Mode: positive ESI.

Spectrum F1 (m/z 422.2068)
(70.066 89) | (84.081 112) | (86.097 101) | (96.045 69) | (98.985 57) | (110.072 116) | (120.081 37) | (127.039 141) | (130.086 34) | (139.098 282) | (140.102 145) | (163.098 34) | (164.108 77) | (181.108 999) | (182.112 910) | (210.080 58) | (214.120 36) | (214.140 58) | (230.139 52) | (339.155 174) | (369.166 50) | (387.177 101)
Small ions: 139.098 C6H11N4+, 127.039 C6H7O3+, 110.072 C5H8N3+, 96.045 C5H6NO+, 86.097 C5H12N+, 84.081 C5H10N+. Formula candidates: C16H32N5O6S+ (71% of fragment height). Observed at 2.3 min.

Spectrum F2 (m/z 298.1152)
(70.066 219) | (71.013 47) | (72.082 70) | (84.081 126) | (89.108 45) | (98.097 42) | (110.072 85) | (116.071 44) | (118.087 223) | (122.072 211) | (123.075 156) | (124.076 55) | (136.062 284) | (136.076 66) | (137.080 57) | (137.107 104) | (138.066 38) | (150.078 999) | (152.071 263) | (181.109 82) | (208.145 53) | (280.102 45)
Precursor loses C6H10O5 to 136.062. Formula candidates: C11H16N5O5+ (81% of fragment height). If right, neutral C11H15N5O5, [M+H]+. If C11H16N5O5+: fragment formulas: 181.109 C8H13N4O+, 152.071 C8H10NO2+, 150.078 C6H8N5+, 137.107 C8H13N2+, 136.076 C8H10NO+, 136.062 C5H6N5+, 122.072 C6H8N3+, 118.087 C5H12NO2+, 116.071 C5H10NO2+, 110.072 C5H8N3+, 98.097 C6H12N+, 84.081 C5H10N+, 72.082 C4H10N+, 71.013 C3H3O2+, 70.066 C4H8N+. Observed at 2.4 min.

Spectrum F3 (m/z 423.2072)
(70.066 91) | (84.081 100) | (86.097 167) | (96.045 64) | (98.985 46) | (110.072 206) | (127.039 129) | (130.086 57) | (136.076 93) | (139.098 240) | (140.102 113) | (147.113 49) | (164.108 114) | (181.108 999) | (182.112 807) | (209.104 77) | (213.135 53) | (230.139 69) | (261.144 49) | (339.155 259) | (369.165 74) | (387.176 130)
Small ions: 164.108 C10H14NO+, 139.098 C6H11N4+, 136.076 C8H10NO+, 130.086 C6H12NO2+, 127.039 C6H7O3+, 110.072 C5H8N3+, 96.045 C5H6NO+, 86.097 C5H12N+, 84.081 C5H10N+. Commonly read as 110.072 (histidine immonium), 86.097 (leucine or isoleucine immonium), though other structures fit. Observed at 2.4 min.

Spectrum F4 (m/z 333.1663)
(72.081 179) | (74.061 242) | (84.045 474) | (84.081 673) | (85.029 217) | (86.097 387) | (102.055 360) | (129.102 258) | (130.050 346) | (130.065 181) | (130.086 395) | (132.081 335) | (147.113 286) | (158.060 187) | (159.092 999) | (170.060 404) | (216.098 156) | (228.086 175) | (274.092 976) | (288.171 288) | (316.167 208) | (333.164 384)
Precursor loses C8H13NO5 to 130.086. Small ions: 147.113 C6H15N2O2+, 132.081 C9H10N+, 130.086 C6H12NO2+, 130.065 C9H8N+, 130.050 C5H8NO3+, 129.102 C6H13N2O+, 102.055 C4H8NO2+, 86.097 C5H12N+, 85.029 C4H5O2+, 84.081 C5H10N+, 84.045 C4H6NO+. Commonly read as 130.065 (indole methylene), 86.097 (leucine or isoleucine immonium), 84.081 (lysine or pipecolate immonium), though other structures fit. Observed at 2.4 min.

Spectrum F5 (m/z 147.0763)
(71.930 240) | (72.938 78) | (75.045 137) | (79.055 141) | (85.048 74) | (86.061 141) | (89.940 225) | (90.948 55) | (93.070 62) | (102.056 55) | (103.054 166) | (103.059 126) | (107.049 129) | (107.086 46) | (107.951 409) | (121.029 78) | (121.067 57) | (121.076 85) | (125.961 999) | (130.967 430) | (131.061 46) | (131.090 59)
Ion formula probably C5H11N2O3+. Some main peaks are unassigned, so the spectrum may be mixed. Observed at 2.5 min.

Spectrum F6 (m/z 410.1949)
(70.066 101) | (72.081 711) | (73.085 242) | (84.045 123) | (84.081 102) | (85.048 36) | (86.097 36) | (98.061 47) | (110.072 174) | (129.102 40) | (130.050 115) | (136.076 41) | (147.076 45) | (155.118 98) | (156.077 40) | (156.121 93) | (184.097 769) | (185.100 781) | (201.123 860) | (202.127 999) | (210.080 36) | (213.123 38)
Small ions: 155.118 C8H15N2O+, 130.050 C5H8NO3+, 110.072 C5H8N3+, 84.081 C5H10N+, 84.045 C4H6NO+. Commonly read as 110.072 (histidine immonium), though other structures fit. Observed at 2.5 min.

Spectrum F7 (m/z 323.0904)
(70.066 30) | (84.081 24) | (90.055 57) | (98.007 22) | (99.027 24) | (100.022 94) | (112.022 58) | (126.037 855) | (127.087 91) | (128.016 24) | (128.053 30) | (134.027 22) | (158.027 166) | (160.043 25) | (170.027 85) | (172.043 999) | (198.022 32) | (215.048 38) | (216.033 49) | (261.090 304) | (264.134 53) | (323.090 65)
Formula candidates: C11H19N2O7S+ (93% of fragment height). If right, neutral C11H18N2O7S, [M+H]+. If C11H19N2O7S+: fragment formulas: 261.090 C10H17N2O4S+, 216.033 C8H10NO4S+, 172.043 C7H10NO2S+, 170.027 C7H8NO2S+, 158.027 C6H8NO2S+, 127.087 C6H11N2O+, 126.037 C6H8NS+, 112.022 C5H6NS+, 100.022 C4H6NS+, 90.055 C3H8NO2+. Observed at 2.5 min.

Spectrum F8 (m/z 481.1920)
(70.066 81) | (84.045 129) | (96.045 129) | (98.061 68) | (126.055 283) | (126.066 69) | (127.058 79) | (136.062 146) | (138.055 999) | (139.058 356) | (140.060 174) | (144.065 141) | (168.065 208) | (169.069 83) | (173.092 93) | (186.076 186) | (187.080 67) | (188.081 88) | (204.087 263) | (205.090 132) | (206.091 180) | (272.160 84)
Small ions: 173.092 C7H13N2O3+, 168.065 C8H10NO3+, 144.065 C6H10NO3+, 138.055 C7H8NO2+, 136.062 C5H6N5+, 126.066 C5H8N3O+, 126.055 C6H8NO2+, 98.061 C5H8NO+, 96.045 C5H6NO+, 84.045 C4H6NO+. Observed at 2.5 min.

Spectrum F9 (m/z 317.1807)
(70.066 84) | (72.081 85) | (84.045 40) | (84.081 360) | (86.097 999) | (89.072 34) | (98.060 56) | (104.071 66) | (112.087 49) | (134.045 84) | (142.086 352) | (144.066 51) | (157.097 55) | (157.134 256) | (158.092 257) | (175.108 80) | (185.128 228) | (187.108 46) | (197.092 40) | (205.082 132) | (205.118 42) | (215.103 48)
Small ions: 158.092 C6H12N3O2+, 157.134 C8H17N2O+, 157.097 C7H13N2O2+, 144.066 C6H10NO3+, 142.086 C7H12NO2+, 104.071 C4H10NO2+, 98.060 C5H8NO+, 86.097 C5H12N+, 84.081 C5H10N+. Commonly read as 86.097 (leucine or isoleucine immonium), 84.081 (lysine or pipecolate immonium), though other structures fit. Observed at 2.5 min.

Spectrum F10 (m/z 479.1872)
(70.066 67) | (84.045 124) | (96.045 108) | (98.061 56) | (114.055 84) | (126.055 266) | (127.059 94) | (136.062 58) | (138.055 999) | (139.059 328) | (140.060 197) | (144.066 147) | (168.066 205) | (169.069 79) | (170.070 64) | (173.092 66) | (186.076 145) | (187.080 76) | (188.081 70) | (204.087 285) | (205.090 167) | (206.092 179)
Likely (NAG)(NAM)-None, CC(=O)NC1C(OC2C(CO)OC(O)C(NC(C)=O)C2OC(C)C(=O)O)OC(CO)C(O)C1O or a close isomer (C19H32N2O13, [M+H-H2O]+). Likely class: Organooxygen compounds. (p = 0.77). Observed at 2.5 min.
Peak assignments: 70.066 = C4H8N+ | 84.045 = C4H6NO+ | 96.045 = C5H6NO+ | 98.061 = C5H8NO+ | 114.055 = C5H8NO2+ | 126.055 = C6H8NO2+ | 138.055 = C7H8NO2+ | 144.066 = C6H10NO3+ | 168.066 = C8H10NO3+ | 173.092 = C7H13N2O3+ | 186.076 = C8H12NO4+ | 204.087 = C8H14NO5+
Chance of each structure: (NAG)(NAM)-None, CC(=O)NC1C(OC2C(CO)OC(O)C(NC(C)=O)C2OC(C)C(=O)O)OC(CO)C(O)C1O as [M+H-H2O]+ 0.12 | (NAG)(anNAM)-None, CC(=O)NC1C(OC2C3COC(O3)C(NC(C)=O)C2OC(C)C(=O)O)OC(CO)C(O)C1O as [M+H]+ 0.04 | other 0.84

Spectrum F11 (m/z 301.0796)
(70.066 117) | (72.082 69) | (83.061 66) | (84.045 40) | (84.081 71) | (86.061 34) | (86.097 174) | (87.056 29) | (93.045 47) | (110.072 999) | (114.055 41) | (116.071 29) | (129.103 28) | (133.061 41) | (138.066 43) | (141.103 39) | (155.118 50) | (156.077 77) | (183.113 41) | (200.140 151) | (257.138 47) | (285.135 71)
Small ions: 156.077 C6H10N3O2+, 110.072 C5H8N3+, 86.097 C5H12N+, 84.081 C5H10N+. Commonly read as 110.072 (histidine immonium), 86.097 (leucine or isoleucine immonium), though other structures fit. Observed at 2.6 min.

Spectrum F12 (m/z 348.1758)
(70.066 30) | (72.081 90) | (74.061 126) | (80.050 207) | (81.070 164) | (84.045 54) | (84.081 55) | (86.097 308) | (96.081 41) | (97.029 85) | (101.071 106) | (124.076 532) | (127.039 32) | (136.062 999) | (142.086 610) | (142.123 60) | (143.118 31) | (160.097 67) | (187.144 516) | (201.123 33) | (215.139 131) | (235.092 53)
Ion formula probably C14H26N3O7+. This spectrum alone may not be enough to confirm it. (p = 0.59). Observed at 2.6 min.
Peak assignments: 72.081 = C4H10N+ | 74.061 = C3H8NO+ | 80.050 = C5H6N+ | 81.070 = C6H9+ | 84.045 = C4H6NO+ | 84.081 = C5H10N+ | 86.097 = C5H12N+ | 96.081 = C6H10N+ | 97.029 = C5H5O2+ | 101.071 = C4H9N2O+ | 124.076 = C7H10NO+ | 142.086 = C7H12NO2+ | 142.123 = C8H16NO+ | 160.097 = C7H14NO3+ | 187.144 = C9H19N2O2+ | 215.139 = C10H19N2O3+ | 235.092 = C8H15N2O6+

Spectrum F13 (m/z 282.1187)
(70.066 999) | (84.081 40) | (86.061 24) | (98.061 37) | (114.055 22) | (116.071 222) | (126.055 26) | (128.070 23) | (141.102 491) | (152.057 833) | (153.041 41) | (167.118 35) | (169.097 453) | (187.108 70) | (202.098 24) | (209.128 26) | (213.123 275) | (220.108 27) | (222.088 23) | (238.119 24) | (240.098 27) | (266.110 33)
Small ions: 169.097 C8H13N2O2+, 141.102 C7H13N2O+, 116.071 C5H10NO2+. Observed at 2.6 min.

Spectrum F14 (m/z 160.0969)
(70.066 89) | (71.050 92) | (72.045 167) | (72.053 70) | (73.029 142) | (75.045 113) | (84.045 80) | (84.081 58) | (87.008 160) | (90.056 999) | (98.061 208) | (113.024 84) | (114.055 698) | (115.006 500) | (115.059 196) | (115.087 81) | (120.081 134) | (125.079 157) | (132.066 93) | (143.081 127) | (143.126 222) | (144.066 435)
C7H14NO3+; most likely C7H13NO3 as [M+H]+. No structure assigned. (p = 0.86). Observed at 2.7 min.
Peak assignments: 70.066 = C4H8N+ (C3H6O3 lost) | 71.050 = C4H7O+ (C3H7NO2 lost) | 72.045 = C3H6NO+ (C4H8O2 lost) | 73.029 = C3H5O2+ (C4H9NO lost) | 75.045 = C3H7O2+ (C4H7NO lost) | 84.045 = C4H6NO+ (C3H8O2 lost) | 84.081 = C5H10N+ (C2H4O3 lost) | 87.008 = C3H3O3+ (C4H11N lost) | 90.056 = C3H8NO2+ (C4H6O lost) | 98.061 = C5H8NO+ (C2H6O2 lost) | 114.055 = C5H8NO2+ (C2H6O lost) | 132.066 = C5H10NO3+ (C2H4 lost) | 144.066 = C6H10NO3+ (CH4 lost)

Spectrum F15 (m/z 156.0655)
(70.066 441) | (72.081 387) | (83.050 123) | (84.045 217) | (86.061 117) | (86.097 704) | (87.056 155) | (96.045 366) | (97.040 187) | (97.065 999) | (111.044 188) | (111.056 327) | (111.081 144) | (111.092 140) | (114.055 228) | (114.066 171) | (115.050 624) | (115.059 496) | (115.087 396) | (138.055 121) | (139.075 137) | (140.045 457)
C7H10NO3+; most likely C7H9NO3 as [M+H]+. No structure assigned. Observed at 2.7 min.

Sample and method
Sample origin: Streptomyces clavuligerus
Mass spectrometer: Q Exactive
Sample metadata: genotype: nocE overexpression; extract: methanol
Study: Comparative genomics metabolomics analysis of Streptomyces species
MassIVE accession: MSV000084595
